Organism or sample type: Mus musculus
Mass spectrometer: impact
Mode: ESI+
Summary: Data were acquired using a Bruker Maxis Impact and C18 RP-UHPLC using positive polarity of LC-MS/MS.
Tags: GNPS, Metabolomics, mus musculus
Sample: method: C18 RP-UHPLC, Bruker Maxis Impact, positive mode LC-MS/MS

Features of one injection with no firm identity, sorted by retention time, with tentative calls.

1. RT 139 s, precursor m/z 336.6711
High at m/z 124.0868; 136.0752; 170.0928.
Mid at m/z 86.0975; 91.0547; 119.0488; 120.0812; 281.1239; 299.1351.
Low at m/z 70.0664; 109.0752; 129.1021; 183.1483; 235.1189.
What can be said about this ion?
By mass alone: 124.0868 C6H10N3+, 91.0547 C7H7+. No formula scored well. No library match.

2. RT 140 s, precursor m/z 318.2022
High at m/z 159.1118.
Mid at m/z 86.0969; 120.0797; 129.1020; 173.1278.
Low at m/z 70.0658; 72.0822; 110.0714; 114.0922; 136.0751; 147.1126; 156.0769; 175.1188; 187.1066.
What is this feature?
The ion is C14H28N3O5+. A better scan would help confirm this.

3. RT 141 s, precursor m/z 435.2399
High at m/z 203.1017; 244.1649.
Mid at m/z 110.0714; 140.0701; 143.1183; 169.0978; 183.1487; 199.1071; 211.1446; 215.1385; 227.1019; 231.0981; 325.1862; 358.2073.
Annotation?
By mass alone: 143.1183 C7H15N2O+, 110.0714 C5H8N3+. No formula scored well. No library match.

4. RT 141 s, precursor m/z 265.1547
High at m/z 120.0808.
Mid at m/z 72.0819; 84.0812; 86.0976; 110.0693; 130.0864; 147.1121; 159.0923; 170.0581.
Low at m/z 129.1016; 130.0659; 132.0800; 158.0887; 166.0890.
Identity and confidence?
Likely Phenylalanylvaline, CC(C)C(NC(=O)C(N)Cc1ccccc1)C(=O)O or a close isomer (C14H20N2O3, [M+H]+). Class: Carboxylic acids and derivatives. A better scan would help confirm this. (p = 0.74).
Peak assignments: 84.0812 = C5H10N+; 130.0659 = C9H8N+; 130.0864 = C6H12NO2+; 132.0800 = C9H10N+; 147.1121 = C6H15N2O2+; 159.0923 = C10H11N2+
Chance of each structure for C14H20N2O3 [M+H]+: Phenylalanylvaline, CC(C)C(NC(=O)C(N)Cc1ccccc1)C(=O)O (74%); something else (26%)

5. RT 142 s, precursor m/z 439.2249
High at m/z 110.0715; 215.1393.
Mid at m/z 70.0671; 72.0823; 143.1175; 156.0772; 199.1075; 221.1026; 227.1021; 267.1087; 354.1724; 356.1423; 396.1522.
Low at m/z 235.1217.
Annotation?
By mass alone: 110.0715 C5H8N3+. No formula scored well. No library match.

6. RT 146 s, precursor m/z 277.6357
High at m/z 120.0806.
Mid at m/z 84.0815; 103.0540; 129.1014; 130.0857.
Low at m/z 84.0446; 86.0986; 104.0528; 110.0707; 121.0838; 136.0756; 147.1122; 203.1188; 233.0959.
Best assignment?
No formula scored well. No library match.

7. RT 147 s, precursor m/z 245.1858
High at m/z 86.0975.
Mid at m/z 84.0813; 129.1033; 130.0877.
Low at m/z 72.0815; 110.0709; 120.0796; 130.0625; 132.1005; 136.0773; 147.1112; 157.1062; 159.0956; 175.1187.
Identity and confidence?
The ion is C12H25N2O3+. A better scan would help confirm this.

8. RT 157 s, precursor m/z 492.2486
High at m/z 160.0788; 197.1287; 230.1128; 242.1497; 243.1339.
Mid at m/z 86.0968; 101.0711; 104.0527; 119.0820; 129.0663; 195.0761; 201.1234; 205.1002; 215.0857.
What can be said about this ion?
C20H38N5O7S+; most likely C20H37N5O7S as [M+H]+. No structure assigned. (p = 0.73).
Peak assignments: 86.0968 = C5H12N+; 101.0711 = C4H9N2O+; 104.0527 = C4H10NS+; 119.0820 = C4H11N2O2+; 129.0663 = C5H9N2O2+; 160.0788 = C7H14NOS+; 195.0761 = C9H11N2O3+; 197.1287 = C10H17N2O2+; 201.1234 = C9H17N2O3+; 230.1128 = C9H16N3O4+; 242.1497 = C11H20N3O3+; 243.1339 = C11H19N2O4+
Chance of each structure for C20H37N5O7S [M+H]+: CSCCC(N)C(=O)NC(C(=O)NC(CCC(N)=O)C(=O)NC(CC(C)C)C(=O)O)C(C)O (in silico) (8%); CCC(C)C(NC(=O)C(CCC(N)=O)NC(=O)C(NC(=O)C(N)CCSC)C(C)O)C(=O)O (in silico) (4%); something else (88%)

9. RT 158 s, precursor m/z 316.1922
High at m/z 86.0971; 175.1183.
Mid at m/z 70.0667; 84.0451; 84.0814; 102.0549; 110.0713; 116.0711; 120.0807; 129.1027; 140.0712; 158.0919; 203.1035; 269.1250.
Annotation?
Tentative composition C19H26NO3+. The call may need more than this one scan. Much of the strong signal is not assigned to this ion.

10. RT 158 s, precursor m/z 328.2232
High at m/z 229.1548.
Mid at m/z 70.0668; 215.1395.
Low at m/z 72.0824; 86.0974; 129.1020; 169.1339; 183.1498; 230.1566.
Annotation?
[M+H]+ of C16H29N3O4; a weak lead is CCC(C)C(NC(=O)C1CCCN1C(=O)C(N)C(C)C)C(=O)O or something close to it. (p = 0.52).
Peak assignments: 86.0974 = C5H12N+; 169.1339 = C9H17N2O+; 183.1498 = C10H19N2O+; 215.1395 = C10H19N2O3+; 229.1548 = C11H21N2O3+ (C5H9NO lost)
Chance of each structure for C16H29N3O4 [M+H]+: CCC(C)C(NC(=O)C1CCCN1C(=O)C(N)C(C)C)C(=O)O (32%); Diprotin B, CC(C)CC(NC(=O)C1CCCN1C(=O)C(N)C(C)C)C(=O)O (21%); Ile-Pro-Val, CCC(C)C(N)C(=O)N1CCCC1C(=O)NC(C(=O)O)C(C)C (4%); something else (43%)

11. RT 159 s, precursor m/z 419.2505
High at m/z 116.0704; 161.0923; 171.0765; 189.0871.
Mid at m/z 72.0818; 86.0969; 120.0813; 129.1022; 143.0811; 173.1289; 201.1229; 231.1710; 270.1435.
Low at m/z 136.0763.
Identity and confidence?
[M+H]+ of C18H34N4O7; a weak lead is CC(C)CC(NC(=O)C(NC(=O)C(NC(=O)C(N)CO)C(C)O)C(C)C)C(=O)O or something close to it. (p = 0.51).
Peak assignments: 86.0969 = C5H12N+; 116.0704 = C5H10NO2+; 136.0763 = C8H10NO+; 143.0811 = C6H11N2O2+; 161.0923 = C6H13N2O3+; 171.0765 = C7H11N2O3+; 173.1289 = C8H17N2O2+; 189.0871 = C7H13N2O4+; 201.1229 = C9H17N2O3+; 231.1710 = C11H23N2O3+
Chance of each structure for C18H34N4O7 [M+H]+: CC(C)CC(NC(=O)C(NC(=O)C(NC(=O)C(N)CO)C(C)O)C(C)C)C(=O)O (22%); CCC(C)C(NC(=O)C(NC(=O)C(NC(=O)C(N)CO)C(C)O)C(C)C)C(=O)O (in silico) (4%); something else (74%)

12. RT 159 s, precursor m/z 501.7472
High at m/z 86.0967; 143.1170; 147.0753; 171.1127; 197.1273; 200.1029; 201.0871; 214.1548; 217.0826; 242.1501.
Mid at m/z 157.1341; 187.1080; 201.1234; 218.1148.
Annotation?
By mass alone: 171.1127 C8H15N2O2+, 157.1341 C8H17N2O+, 86.0967 C5H12N+. No formula scored well. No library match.

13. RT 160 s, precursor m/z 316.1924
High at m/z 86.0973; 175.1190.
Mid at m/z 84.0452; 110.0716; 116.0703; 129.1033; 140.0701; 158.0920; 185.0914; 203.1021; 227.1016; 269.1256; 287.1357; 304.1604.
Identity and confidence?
By mass alone: 116.0703 C5H10NO2+. No formula scored well. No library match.

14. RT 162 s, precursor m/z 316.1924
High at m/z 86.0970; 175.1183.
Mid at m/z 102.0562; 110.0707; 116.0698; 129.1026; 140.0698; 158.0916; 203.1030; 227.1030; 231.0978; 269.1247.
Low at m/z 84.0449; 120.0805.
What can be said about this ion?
Tentative composition C19H26NO3+. The call may need more than this one scan. Much of the strong signal is not assigned to this ion.

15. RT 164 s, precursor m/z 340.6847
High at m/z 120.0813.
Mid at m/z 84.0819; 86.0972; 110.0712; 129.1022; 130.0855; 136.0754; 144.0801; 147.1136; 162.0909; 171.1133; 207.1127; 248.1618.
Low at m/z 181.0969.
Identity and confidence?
By mass alone: 136.0754 C8H10NO+, 110.0712 C5H8N3+. No formula scored well. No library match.

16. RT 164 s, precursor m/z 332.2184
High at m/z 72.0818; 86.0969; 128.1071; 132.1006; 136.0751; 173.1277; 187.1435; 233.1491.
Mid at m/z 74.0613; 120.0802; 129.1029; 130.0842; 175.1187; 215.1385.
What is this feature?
[M+H]+ of C15H29N3O5; a weak lead is Ile-Thr-Val, CCC(C)C(N)C(=O)NC(C(=O)NC(C(=O)O)C(C)C)C(C)O or something close to it. (p = 0.51).
Peak assignments: 86.0969 = C5H12N+; 128.1071 = C7H14NO+; 136.0751 = C8H10NO+; 173.1277 = C8H17N2O2+; 187.1435 = C9H19N2O2+; 215.1385 = C10H19N2O3+; 233.1491 = C10H21N2O4+ (C5H9NO lost)

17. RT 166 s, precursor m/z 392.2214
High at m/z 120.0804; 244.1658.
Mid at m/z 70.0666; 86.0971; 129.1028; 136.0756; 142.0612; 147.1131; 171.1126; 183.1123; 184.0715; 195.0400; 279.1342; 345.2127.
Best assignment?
By mass alone: 147.1131 C6H15N2O2+, 142.0612 C5H8N3O2+, 136.0756 C8H10NO+, 86.0971 C5H12N+. Ranked ion formulas (unconfirmed): C17H34N3O5S+, score 0.11. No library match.

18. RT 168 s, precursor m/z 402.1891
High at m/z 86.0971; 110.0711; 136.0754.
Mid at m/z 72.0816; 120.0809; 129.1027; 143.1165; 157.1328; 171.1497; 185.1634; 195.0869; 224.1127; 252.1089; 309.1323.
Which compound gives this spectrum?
Tentative composition C20H29NNaO6+. Another ion of the same compound would help confirm this. (p = 0.57).
Peak assignments: 72.0816 = C4H10N+; 86.0971 = C5H12N+; 136.0754 = C8H10NO+; 195.0869 = C7H15O6+; 224.1127 = C8H18NO6+; 309.1323 = C16H21O6+ (C4H8NNa lost)

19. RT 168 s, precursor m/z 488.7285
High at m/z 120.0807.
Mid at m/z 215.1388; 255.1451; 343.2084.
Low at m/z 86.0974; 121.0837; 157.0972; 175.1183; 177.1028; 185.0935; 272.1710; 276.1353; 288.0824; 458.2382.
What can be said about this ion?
By mass alone: 157.0972 C7H13N2O2+. No formula scored well. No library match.

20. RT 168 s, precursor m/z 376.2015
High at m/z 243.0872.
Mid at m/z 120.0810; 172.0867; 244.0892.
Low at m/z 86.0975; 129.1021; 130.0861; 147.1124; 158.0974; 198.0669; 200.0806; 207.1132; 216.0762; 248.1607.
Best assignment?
By mass alone: 172.0867 C10H10N3+, 147.1124 C6H15N2O2+, 130.0861 C6H12NO2+. No formula scored well. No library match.

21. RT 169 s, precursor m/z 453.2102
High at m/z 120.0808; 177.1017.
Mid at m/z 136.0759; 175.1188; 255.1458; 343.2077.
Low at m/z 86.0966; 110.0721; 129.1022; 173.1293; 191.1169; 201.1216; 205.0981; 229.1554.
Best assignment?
By mass alone: 136.0759 C8H10NO+, 86.0966 C5H12N+. No formula scored well. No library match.

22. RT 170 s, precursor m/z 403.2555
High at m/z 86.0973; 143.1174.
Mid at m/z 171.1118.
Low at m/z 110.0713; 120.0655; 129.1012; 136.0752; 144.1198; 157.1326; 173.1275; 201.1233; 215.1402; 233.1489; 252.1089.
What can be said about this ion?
C18H35N4O6+; most likely C18H34N4O6 as [M+H]+. No structure assigned. Class: Polypeptides. A better scan would help confirm this. (p = 0.93).
Peak assignments: 86.0973 = C5H12N+; 110.0713 = C5H8N3+; 136.0752 = C8H10NO+; 143.1174 = C7H15N2O+; 157.1326 = C8H17N2O+; 171.1118 = C8H15N2O2+; 173.1275 = C8H17N2O2+; 201.1233 = C9H17N2O3+; 233.1489 = C10H21N2O4+
Chance of each structure for C18H34N4O6 [M+H]+: CC(C)CC(NC(=O)C(C)N)C(=O)NC(C(=O)NC(C(=O)O)C(C)C)C(C)O (in silico) (7%); CCC(C)C(NC(=O)C(C)N)C(=O)NC(C(=O)NC(C(=O)O)C(C)C)C(C)O (in silico) (3%); something else (90%)

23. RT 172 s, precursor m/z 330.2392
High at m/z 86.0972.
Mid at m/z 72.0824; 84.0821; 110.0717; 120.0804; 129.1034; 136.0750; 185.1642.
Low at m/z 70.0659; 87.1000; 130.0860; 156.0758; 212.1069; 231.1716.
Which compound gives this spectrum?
C16H32N3O4+; most likely C16H31N3O4 as [M+H]+. No structure assigned. (p = 0.78).
Peak assignments: 70.0659 = C4H8N+; 86.0972 = C5H12N+; 110.0717 = C5H8N3+; 130.0860 = C6H12NO2+; 136.0750 = C8H10NO+; 156.0758 = C6H10N3O2+; 185.1642 = C10H21N2O+
Chance of each structure for C16H31N3O4 [M+H]+: Leu-Val-Val, CC(C)CC(N)C(=O)NC(C(=O)NC(C(=O)O)C(C)C)C(C)C (21%); Ile-Val-Val, CCC(C)C(N)C(=O)NC(C(=O)NC(C(=O)O)C(C)C)C(C)C (14%); Val-Ile-Val, CCC(C)C(NC(=O)C(N)C(C)C)C(=O)NC(C(=O)O)C(C)C (9%); Val-Leu-Val, CC(C)CC(NC(=O)C(N)C(C)C)C(=O)NC(C(=O)O)C(C)C (4%); something else (52%)

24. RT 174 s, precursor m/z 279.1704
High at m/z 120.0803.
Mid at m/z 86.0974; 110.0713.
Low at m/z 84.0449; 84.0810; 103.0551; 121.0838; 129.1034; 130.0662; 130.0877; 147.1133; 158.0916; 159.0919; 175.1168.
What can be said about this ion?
C15H23N2O3+; most likely C15H22N2O3 as [M+H]+. No structure assigned. A better scan would help confirm this. (p = 0.71).
Peak assignments: 84.0449 = C4H6NO+; 84.0810 = C5H10N+; 86.0974 = C5H12N+; 103.0551 = C8H7+; 147.1133 = C6H15N2O2+; 159.0919 = C10H11N2+

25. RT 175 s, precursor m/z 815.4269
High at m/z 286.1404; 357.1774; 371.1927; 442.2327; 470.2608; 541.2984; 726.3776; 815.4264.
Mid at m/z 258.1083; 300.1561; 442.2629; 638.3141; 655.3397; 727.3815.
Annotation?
Tentative composition C34H59N10O13+. (p = 0.69).
Peak assignments: 258.1083 = C10H16N3O5+; 638.3141 = C28H44N7O10+; 726.3776 = C31H52N9O11+ (C3H7NO2 lost); 815.4264 = precursor

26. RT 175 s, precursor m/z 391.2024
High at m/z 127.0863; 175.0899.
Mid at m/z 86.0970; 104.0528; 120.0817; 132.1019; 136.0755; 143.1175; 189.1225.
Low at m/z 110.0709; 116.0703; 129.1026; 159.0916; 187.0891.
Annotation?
By mass alone: 159.0916 C10H11N2+, 136.0755 C8H10NO+, 132.1019 C6H14NO2+, 127.0863 C6H11N2O+, 116.0703 C5H10NO2+, 110.0709 C5H8N3+, 86.0970 C5H12N+. No formula scored well. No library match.

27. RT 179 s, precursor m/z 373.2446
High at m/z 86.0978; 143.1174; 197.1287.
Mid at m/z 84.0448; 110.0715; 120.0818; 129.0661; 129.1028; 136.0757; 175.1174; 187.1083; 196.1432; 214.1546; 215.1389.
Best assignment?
C17H33N4O5+; most likely C17H32N4O5 as [M+H]+. No structure assigned. (p = 0.95).
Peak assignments: 84.0448 = C4H6NO+; 110.0715 = C5H8N3+; 129.0661 = C5H9N2O2+; 136.0757 = C8H10NO+; 143.1174 = C7H15N2O+; 187.1083 = C8H15N2O3+; 197.1287 = C10H17N2O2+; 214.1546 = C10H20N3O2+; 215.1389 = C10H19N2O3+

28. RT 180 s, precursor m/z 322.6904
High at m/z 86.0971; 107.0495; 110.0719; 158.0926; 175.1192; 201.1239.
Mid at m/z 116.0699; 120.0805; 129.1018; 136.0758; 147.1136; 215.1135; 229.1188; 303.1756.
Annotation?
By mass alone: 116.0699 C5H10NO2+, 107.0495 C7H7O+, 86.0971 C5H12N+. No formula scored well. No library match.

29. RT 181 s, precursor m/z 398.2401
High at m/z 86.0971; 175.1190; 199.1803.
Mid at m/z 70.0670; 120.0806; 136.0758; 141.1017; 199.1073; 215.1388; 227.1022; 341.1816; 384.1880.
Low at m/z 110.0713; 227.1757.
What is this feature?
By mass alone: 136.0758 C8H10NO+, 110.0713 C5H8N3+, 86.0971 C5H12N+. Ranked ion formulas (unconfirmed): C18H32N5O5+, score 0.11. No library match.
